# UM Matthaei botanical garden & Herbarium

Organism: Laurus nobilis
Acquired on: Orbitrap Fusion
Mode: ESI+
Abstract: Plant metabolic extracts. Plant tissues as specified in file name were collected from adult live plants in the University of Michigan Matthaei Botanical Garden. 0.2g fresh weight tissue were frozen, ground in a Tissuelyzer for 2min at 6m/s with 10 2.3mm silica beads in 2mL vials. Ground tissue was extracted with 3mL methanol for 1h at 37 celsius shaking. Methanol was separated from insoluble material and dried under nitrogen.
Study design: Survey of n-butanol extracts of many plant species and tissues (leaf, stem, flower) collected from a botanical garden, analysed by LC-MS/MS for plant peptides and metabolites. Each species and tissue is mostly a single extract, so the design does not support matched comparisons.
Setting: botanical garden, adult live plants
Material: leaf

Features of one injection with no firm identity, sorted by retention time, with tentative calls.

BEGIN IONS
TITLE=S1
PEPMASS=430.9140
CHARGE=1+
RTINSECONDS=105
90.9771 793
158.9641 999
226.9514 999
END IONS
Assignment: Reads as inorganic or metal-containing ion. (p = 0.80)

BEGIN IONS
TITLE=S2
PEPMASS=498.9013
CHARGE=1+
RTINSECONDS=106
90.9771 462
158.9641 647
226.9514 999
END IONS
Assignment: Probably not a sample metabolite as such: salt cluster ion, C7H3O10F6Na6+. (p = 0.96)

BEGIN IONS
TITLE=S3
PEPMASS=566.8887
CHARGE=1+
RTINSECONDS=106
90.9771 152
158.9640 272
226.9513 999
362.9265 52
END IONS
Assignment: Reads as inorganic or metal-containing ion. (p = 0.80)

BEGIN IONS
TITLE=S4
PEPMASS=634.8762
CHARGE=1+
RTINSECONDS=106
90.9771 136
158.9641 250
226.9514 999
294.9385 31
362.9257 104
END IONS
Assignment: Reads as inorganic or metal-containing ion. (p = 0.80)

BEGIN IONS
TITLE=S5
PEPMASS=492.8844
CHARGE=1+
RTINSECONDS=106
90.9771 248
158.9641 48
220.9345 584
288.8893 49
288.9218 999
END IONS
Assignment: Reads as inorganic or metal-containing ion. (p = 0.80)

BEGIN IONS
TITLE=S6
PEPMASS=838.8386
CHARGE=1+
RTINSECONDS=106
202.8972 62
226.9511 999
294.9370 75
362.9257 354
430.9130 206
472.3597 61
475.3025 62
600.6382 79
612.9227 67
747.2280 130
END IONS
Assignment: Probably not a sample metabolite as such: salt cluster ion, C12H8O20F6Na11+. (p = 0.89)

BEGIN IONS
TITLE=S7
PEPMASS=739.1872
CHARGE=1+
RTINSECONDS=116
123.0443 166 C7H7O2+
139.0390 178 C7H7O3+
257.0443 166 C14H9O5+
271.0603 111 C15H11O5+
299.0548 725 C16H11O6+
301.0706 111 C16H13O6+
336.6823 206
407.0754 324 C22H15O8+
409.0900 377
425.0857 999 C22H17O9+
END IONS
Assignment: Best ion formula, uncertain: C36H35O17+. (p = 0.87).
Ranked candidates for C36H34O17 [M+H]+: OCC1OC(OC2C3c4c(O)cc(O)cc4OC2(c2ccc(O)c(O)c2)Oc2cc(O)c4c(c23)OC(c2ccc(O)c(O)c2)C(O)C4)C(O)C(O)C1O, p=0.13 | not listed, p=0.87

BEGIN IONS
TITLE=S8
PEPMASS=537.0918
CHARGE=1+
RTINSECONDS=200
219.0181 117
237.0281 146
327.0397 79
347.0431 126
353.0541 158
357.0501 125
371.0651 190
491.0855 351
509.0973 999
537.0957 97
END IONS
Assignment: Neutral losses: CO to 509.0973, CH2O2 to 491.0855. No formula scored well. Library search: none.

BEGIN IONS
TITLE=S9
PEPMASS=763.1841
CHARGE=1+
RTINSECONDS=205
279.0266 80 C14H8NaO5+
297.0375 62 C14H10NaO6+
357.0294 50
431.0720 211 C22H16NaO8+
449.0865 104
452.1108 52 C24H20O9+•
473.1047 122 C21H22NaO11+
611.1362 98 C28H28NaO14+
745.6840 60
763.1837 999 C36H36NaO17+ (precursor)
END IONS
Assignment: [M+Na]+ of C36H36O17; a weak lead is OCC1OC(OC2Cc3c(O)cc(O)c(C4c5c(O)cc(O)cc5OC(c5ccc(O)c(O)c5)C4O)c3OC2c2ccc(O)c(O)c2)C(O)C(O)C1O or something close to it. Likely class: Flavonoids. This ion alone may not settle the call. (p = 0.52)

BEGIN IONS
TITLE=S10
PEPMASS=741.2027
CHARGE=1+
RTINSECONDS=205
123.0443 160 C7H7O2+
127.0391 999 C6H7O3+
139.0390 339 C7H7O3+
163.0390 299 C9H7O3+
247.0600 157 C13H11O5+
271.0600 325 C15H11O5+
275.0548 243 C14H11O6+
289.0706 652 C15H13O6+
301.0704 171 C16H13O6+
409.0916 192 C22H17O8+
END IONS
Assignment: Ion C36H37O17+, likely [M+H]+ of C36H36O17; structure open. Likely class: Flavonoids. (p = 0.99).
Ranked candidates for C36H36O17 [M+H]+: 7-O-Glucopyranosylcatechin-(4alpha->8)-catechin, OCC1OC(Oc2cc(O)c3c(c2)OC(c2ccc(O)c(O)c2)C(O)C3c2c(O)cc(O)c3c2OC(c2ccc(O)c(O)c2)C(O)C3)C(O)C(O)C1O, p=0.06 | OCC1OC(OC2C(c3ccc(O)c(O)c3)Oc3cc(O)cc(O)c3C2c2c(O)cc(O)c3c2OC(c2ccc(O)c(O)c2)C(O)C3)C(O)C(O)C1O, p=0.05 | not listed, p=0.89

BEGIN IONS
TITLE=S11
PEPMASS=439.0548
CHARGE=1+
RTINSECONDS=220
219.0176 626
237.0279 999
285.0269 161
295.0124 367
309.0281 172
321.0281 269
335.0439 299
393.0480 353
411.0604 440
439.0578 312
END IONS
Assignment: Reads as metal adduct ion. (p = 0.61)

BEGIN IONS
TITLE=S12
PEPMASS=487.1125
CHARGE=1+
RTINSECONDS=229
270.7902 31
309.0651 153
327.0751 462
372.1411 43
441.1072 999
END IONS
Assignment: Neutral losses: CH2O2 to 441.1072. Formula candidates: C18H23N4O10S+ (93% of fragment height). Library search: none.

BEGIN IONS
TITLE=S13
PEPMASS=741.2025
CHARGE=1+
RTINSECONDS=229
123.0442 837 C7H7O2+
127.0390 361 C6H7O3+
135.0441 309 C8H7O2+
139.0391 999 C7H7O3+
247.0596 282 C13H11O5+
271.0596 344 C15H11O5+
273.0753 611 C15H13O5+
287.0547 299 C15H11O6+
289.0705 871 C15H13O6+
409.0917 477 C22H17O8+
END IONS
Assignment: Ion C36H37O17+, likely [M+H]+ of C36H36O17; structure open. Likely class: Flavonoids. (p = 0.97).
Ranked candidates for C36H36O17 [M+H]+: 7-O-Glucopyranosylcatechin-(4alpha->8)-catechin, OCC1OC(Oc2cc(O)c3c(c2)OC(c2ccc(O)c(O)c2)C(O)C3c2c(O)cc(O)c3c2OC(c2ccc(O)c(O)c2)C(O)C3)C(O)C(O)C1O, p=0.06 | OCC1OC(OC2C(c3ccc(O)c(O)c3)Oc3cc(O)cc(O)c3C2c2c(O)cc(O)c3c2OC(c2ccc(O)c(O)c2)C(O)C3)C(O)C(O)C1O, p=0.05 | not listed, p=0.89

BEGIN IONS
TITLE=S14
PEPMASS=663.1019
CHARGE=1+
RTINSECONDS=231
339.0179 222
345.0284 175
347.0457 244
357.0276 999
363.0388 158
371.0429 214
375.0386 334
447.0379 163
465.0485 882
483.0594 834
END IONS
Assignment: Formula candidates: C29H27O16S+ (91% of fragment height). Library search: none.

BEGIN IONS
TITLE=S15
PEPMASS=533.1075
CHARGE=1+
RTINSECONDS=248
166.8679 40
168.1160 39
247.0600 690 C13H11O5+
287.0549 999 C15H11O6+
379.0804 110 C21H15O7+
381.0979 55 C21H17O7+
393.0551 44
407.0753 394 C22H15O8+
515.0983 106 C28H19O10+ loss of H2O
533.1089 348 C28H21O11+ (precursor)
END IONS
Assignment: Ion C28H21O11+, likely [M+H]+ of C28H20O11; structure open. (p = 0.78)

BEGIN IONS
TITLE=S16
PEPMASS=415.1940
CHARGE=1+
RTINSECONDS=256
167.8812 24
201.0372 163 C6H10NaO6+
203.0521 77 C6H12NaO6+
235.1296 36 C12H20NaO3+
237.1454 218 C12H22NaO3+
355.1725 34 C16H28NaO7+ loss of C2H4O2
415.1935 999 C18H32NaO9+ (precursor)
END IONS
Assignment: Best ion formula, uncertain: C18H32NaO9+. (p = 0.66)

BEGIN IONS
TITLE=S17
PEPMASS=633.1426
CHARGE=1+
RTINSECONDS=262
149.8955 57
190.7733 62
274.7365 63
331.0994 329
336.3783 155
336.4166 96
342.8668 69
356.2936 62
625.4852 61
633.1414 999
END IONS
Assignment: [M+Na]+ of C27H30O16; a weak lead is RUTIN, CC1OC(OCC2OC(Oc3c(-c4ccc(O)c(O)c4)oc4cc(O)cc(O)c4c3=O)C(O)C(O)C2O)C(O)C(O)C1O or something close to it.

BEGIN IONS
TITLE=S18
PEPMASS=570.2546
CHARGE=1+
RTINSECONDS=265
167.0704 75 C9H11O3+
181.0861 274 C10H13O3+
189.0908 248 C12H13O2+
207.1018 97 C12H15O3+
249.1126 396 C14H17O4+
285.1119 109 C17H17O4+
317.1382 276 C18H21O5+
331.1555 56 C19H23O5+
343.1540 280 C20H23O5+
361.1645 999 C20H25O6+
END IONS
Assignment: [M+NH4]+ of C27H36O12; a weak lead is COc1cc(C2Oc3c(OC)cc(CCCO)cc3C2COC2OC(CO)C(O)C(O)C2O)cc(OC)c1O or something close to it. Likely class: 2-arylbenzofuran flavonoids. (p = 0.52)

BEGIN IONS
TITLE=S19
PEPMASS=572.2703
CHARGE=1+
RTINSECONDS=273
163.0753 267 C10H11O2+
167.0703 999 C9H11O3+
177.0916 52 C11H13O2+
181.0856 89 C10H13O3+
193.0862 292 C11H13O3+
233.1167 74 C14H17O3+
323.1273 74
355.1533 235
387.1800 164
405.1912 315 C22H29O7+
END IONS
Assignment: [M+NH4]+ of C27H38O12; a weak lead is Ssioriside, COc1cc(CC(CO)C(COC2OCC(O)C(O)C2O)Cc2cc(OC)c(O)c(OC)c2)cc(OC)c1O or something close to it. Likely class: Lignan glycosides. (p = 0.69).
Ranked candidates for C27H38O12 [M+NH4]+: Ssioriside, COc1cc(CC(CO)C(COC2OCC(O)C(O)C2O)Cc2cc(OC)c(O)c(OC)c2)cc(OC)c1O, p=0.69 | not listed, p=0.31

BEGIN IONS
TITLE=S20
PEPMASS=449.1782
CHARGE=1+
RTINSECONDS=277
88.0327 54
88.9344 55
95.9893 56
200.1645 64
203.9358 68
287.0566 151
287.1251 903 C15H20NaO4+
441.3530 61
446.9020 67
449.1786 999 C21H30NaO9+ (precursor)
END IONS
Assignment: Best ion formula, uncertain: C21H30NaO9+. (p = 0.81)

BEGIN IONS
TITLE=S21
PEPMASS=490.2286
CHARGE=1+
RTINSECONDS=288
83.0864 70 C6H11+
85.0288 202 C4H5O2+
109.0284 122 C6H5O2+
111.0810 62 C7H11O+
127.0393 155 C6H7O3+
157.0859 196 C8H13O3+
175.0966 999 C8H15O4+
265.1066 121 C14H17O5+
283.1173 383 C14H19O6+
301.1281 196 C14H21O7+
END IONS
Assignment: Best ion formula, uncertain: C22H36NO11+. (p = 0.59)

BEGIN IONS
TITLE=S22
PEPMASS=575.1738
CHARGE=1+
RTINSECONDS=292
267.0622 88 C14H12NaO4+
321.0578 68 C13H14NaO8+
331.1001 330 C12H20NaO9+
349.1105 111 C12H22NaO10+
399.3448 83
467.1176 174
483.3455 65
502.5691 69
531.1829 81 C25H32NaO11+ loss of CO2
575.1741 999 C26H32NaO13+ (precursor)
END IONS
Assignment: [M+Na]+ of C26H32O13; probably benzyl 2-neohesperidosyloxy-6-hydroxybenzoate, CC1OC(OC2C(Oc3cccc(O)c3C(=O)OCc3ccccc3)OC(CO)C(O)C2O)C(O)C(O)C1O or a near isomer. Likely class: Organooxygen compounds. (p = 0.90).
Ranked candidates for C26H32O13 [M+Na]+: benzyl 2-neohesperidosyloxy-6-hydroxybenzoate, CC1OC(OC2C(Oc3cccc(O)c3C(=O)OCc3ccccc3)OC(CO)C(O)C2O)C(O)C(O)C1O, p=0.48 | CC1OC(OC2C(O)C(CO)OC(Oc3cccc(O)c3C(=O)OCc3ccccc3)C2O)C(O)C(O)C1O, p=0.03 | not listed, p=0.49

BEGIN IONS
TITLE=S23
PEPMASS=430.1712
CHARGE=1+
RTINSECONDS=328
85.0289 961 C4H5O2+
87.0082 129 C3H3O3+
97.0287 355 C5H5O2+
99.0445 155 C5H7O2+
105.0185 437 C3H5O4+
109.0286 349 C6H5O2+
127.0391 999 C6H7O3+
145.0495 731 C6H9O4+
159.0287 342 C6H7O5+
231.0493 175 C9H11O7+
END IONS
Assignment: [M+NH4]+ of C19H24O10; a weak lead is C=CCc1ccc(OC2OC(COC(=O)CC(=O)O)C(O)C(O)C2O)c(OC)c1 or something close to it. (p = 0.50).
Ranked candidates for C19H24O10 [M+NH4]+: C=CCc1ccc(OC2OC(COC(=O)CC(=O)O)C(O)C(O)C2O)c(OC)c1, p=0.26 | not listed, p=0.74

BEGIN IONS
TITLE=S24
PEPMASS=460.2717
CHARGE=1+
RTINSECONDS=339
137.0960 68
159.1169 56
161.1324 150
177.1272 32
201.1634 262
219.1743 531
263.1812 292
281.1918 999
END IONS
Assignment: Fragments with one fitting formula: 161.1324 C12H17+, 159.1169 C12H15+. No formula scored well. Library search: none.

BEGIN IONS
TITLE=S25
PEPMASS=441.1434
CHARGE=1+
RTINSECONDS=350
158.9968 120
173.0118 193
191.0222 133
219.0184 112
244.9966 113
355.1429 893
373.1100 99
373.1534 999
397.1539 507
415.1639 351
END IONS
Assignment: Neutral losses: CO2 to 397.1539, C3H2O3 to 355.1429. Formula candidates: C18H25N4O7S+ (77% of fragment height). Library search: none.

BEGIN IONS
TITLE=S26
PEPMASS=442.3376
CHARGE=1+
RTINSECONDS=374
57.0343 85 C3H5O+
59.0499 999 C3H7O+
99.0808 48 C6H11O+
115.0757 56 C6H11O2+
117.0912 559 C6H13O2+
175.1328 218 C9H19O3+
233.1750 68 C12H25O4+
425.3100 55 C21H45O8+ loss of NH3
END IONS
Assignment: [M+NH4]+ of C21H44O8, probably PPG (7), CC(O)COC(C)COC(C)COC(C)COC(C)COC(C)COC(C)CO. Likely class: Organooxygen compounds. (p = 0.86).
Ranked candidates for C21H44O8 [M+NH4]+: PPG (7), CC(O)COC(C)COC(C)COC(C)COC(C)COC(C)COC(C)CO, p=0.86 | CC(O)COCC(C)OCC(C)OCC(C)OCC(C)OCC(C)OCC(C)O, p=0.03 | not listed, p=0.11

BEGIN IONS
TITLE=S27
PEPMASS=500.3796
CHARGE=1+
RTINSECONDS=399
57.0343 76 C3H5O+
59.0500 999 C3H7O+
68.0279 49
91.1231 46
117.0913 585 C6H13O2+
175.1327 229 C9H19O3+
233.1745 51 C12H25O4+
244.7899 51
324.7800 48
373.2143 50
END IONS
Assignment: [M+NH4]+ of C24H50O9, probably PPG (8), CC(O)COC(C)COC(C)COC(C)COC(C)COC(C)COC(C)COC(C)CO. Likely class: Organooxygen compounds. (p = 0.71).
Ranked candidates for C24H50O9 [M+NH4]+: PPG (8), CC(O)COC(C)COC(C)COC(C)COC(C)COC(C)COC(C)COC(C)CO, p=0.71 | CC(O)COC(C)COC(C)COC(C)COCC(C)OCC(C)OCC(C)OCC(C)O, p=0.06 | not listed, p=0.23

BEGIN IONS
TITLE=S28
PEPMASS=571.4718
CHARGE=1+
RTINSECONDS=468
55.0550 176 C4H7+
57.0707 162 C4H9+
69.0706 330 C5H9+
81.0704 216 C6H9+
83.0861 370 C6H11+
93.0704 246 C7H9+
95.0860 230 C7H11+
97.1016 349 C7H13+
121.1013 235 C9H13+
571.4721 999 C37H63O4+ (precursor)
END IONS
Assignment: Best ion formula, uncertain: C37H63O4+.

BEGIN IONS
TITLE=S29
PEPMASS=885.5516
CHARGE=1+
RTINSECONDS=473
547.2340 999 C33H31N4O4+
579.2601 136 C34H35N4O5+
606.2470 286 C35H34N4O6+•
607.2549 943 C35H35N4O6+
857.5557 50 C54H73N4O5+ loss of CO
885.5513 111 C55H73N4O6+ (precursor)
END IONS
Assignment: [M+H]+ of C55H72N4O6; a weak lead is Pheophytin-b, C=Cc1c(C)c2cc3nc(c4c5[nH]c(cc6nc(cc1[nH]2)C(C=O)=C6CC)c(C)c5C(=O)C4C(=O)OC)C(CCC(=O)OCC=C(C)CCCC(C)CCCC(C)CCCC(C)C)C3C or something close to it. (p = 0.67).
Ranked candidates for C55H72N4O6 [M+H]+: Pheophytin-b, C=Cc1c(C)c2cc3nc(c4c5[nH]c(cc6nc(cc1[nH]2)C(C=O)=C6CC)c(C)c5C(=O)C4C(=O)OC)C(CCC(=O)OCC=C(C)CCCC(C)CCCC(C)CCCC(C)C)C3C, p=0.67 | not listed, p=0.33

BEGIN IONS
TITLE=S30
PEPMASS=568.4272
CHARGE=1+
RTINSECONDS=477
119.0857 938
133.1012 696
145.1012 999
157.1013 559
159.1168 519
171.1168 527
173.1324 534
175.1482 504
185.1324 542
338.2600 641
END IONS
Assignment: Fragments with one fitting formula: 173.1324 C13H17+, 171.1168 C13H15+, 159.1168 C12H15+, 157.1013 C12H13+, 145.1012 C11H13+, 133.1012 C10H13+, 119.0857 C9H11+. Formula candidates: C36H59NO2P+ (100% of fragment height). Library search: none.

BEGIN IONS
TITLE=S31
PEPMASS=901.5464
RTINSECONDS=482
545.2180 59 C33H29N4O4+
563.2287 565 C33H31N4O5+
591.2192 35
605.2394 187 C35H33N4O6+
622.2413 253 C35H34N4O7+•
623.2495 999 C35H35N4O7+
901.5470 597 C55H73N4O7+ (precursor)
END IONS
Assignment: [M+H]+ of C55H72N4O7; a weak lead is C=CC1=C(C)C2=NC1=CC1=NC(=C(CC)C1=CO)C=c1[nH]c3c(c1C)C(=O)C(O)(C(=O)OC)C=3C1=NC(=C2)C(C)C1CCC(=O)OCC=C(C)CCCC(C)CCCC(C)CCCC(C)C or something close to it. (p = 0.51).
Ranked candidates for C55H72N4O7 [M+H]+: C=CC1=C(C)C2=NC1=CC1=NC(=C(CC)C1=CO)C=c1[nH]c3c(c1C)C(=O)C(O)(C(=O)OC)C=3C1=NC(=C2)C(C)C1CCC(=O)OCC=C(C)CCCC(C)CCCC(C)CCCC(C)C, p=0.51 | not listed, p=0.49

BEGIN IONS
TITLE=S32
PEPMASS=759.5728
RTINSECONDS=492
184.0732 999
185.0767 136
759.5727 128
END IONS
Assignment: [M+H]+ of PC 34:2, C42H80NO8P. What was isolated is the M+1 isotope of that ion. (p = 0.92)

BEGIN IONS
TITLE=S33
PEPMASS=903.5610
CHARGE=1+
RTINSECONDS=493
503.2449 149
537.2495 424 C32H33N4O4+
538.2574 361
565.2439 483 C33H33N4O5+
581.2743 135 C34H37N4O5+
607.2546 340 C35H35N4O6+
624.2530 321
625.2639 999 C35H37N4O7+
885.5518 202 C55H73N4O6+ loss of H2O
903.5607 454 C55H75N4O7+ (precursor)
END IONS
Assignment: [M+H]+ of C55H74N4O7; a weak lead is C=Cc1c(C)c2cc3nc(c4c5nc(cc6[nH]c(cc1[nH]2)c(C)c6CC)C(C)=C5C(=O)OC4(O)C(=O)OC)C(CCC(=O)OCC=C(C)CCCC(C)CCCC(C)CCCC(C)C)C3C or something close to it. Likely class: Tetrapyrroles and derivatives. (p = 0.62).
Ranked candidates for C55H74N4O7 [M+H]+: C=Cc1c(C)c2cc3nc(c4c5nc(cc6[nH]c(cc1[nH]2)c(C)c6CC)C(C)=C5C(=O)OC4(O)C(=O)OC)C(CCC(=O)OCC=C(C)CCCC(C)CCCC(C)CCCC(C)C)C3C, p=0.62 | not listed, p=0.38

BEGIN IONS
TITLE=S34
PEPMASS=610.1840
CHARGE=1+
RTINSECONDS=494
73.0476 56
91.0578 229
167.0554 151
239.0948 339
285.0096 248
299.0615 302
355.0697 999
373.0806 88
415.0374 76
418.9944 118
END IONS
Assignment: Reads as siloxane background ion. (p = 0.95)

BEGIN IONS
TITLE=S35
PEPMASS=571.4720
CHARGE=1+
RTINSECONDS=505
67.0549 163 C5H7+
69.0706 342 C5H9+
81.0704 255 C6H9+
83.0861 401 C6H11+
93.0704 234 C7H9+
95.0860 230 C7H11+
97.1016 371 C7H13+
121.1013 228 C9H13+
135.1169 166 C10H15+
571.4719 999 C37H63O4+ (precursor)
END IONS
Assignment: Best ion formula, uncertain: C37H63O4+.

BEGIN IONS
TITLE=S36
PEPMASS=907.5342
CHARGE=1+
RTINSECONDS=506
553.2211 999
597.2115 36
629.2356 182 C35H34N4NaO6+
907.5325 111 C55H72N4NaO6+ (precursor)
END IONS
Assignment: Best ion formula, uncertain: C55H72N4NaO6+. (p = 0.63).
Ranked candidates for C55H72N4O6 [M+Na]+: Pheophytin-b, C=Cc1c(C)c2cc3nc(c4c5[nH]c(cc6nc(cc1[nH]2)C(C=O)=C6CC)c(C)c5C(=O)C4C(=O)OC)C(CCC(=O)OCC=C(C)CCCC(C)CCCC(C)CCCC(C)C)C3C, p=0.30 | not listed, p=0.70
